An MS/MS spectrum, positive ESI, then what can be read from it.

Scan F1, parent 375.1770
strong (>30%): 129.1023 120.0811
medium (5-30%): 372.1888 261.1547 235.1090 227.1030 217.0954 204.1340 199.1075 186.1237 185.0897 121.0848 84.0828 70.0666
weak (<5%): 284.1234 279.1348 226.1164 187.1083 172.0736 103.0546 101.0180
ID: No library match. Formula: undetermined. Small ions: 120.0811 C8H10N+. Possible markers: 120.0811 (phenylalanine immonium). Retention 1.1 min.

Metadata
Source given for the study: food metagenome
Acquired on: maXis
Preparation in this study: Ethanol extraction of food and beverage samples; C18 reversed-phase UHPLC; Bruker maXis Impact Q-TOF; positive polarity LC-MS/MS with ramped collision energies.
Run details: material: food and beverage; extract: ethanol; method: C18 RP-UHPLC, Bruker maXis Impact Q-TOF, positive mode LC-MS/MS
Data set: Global Foodomics dataset 3500
Accession: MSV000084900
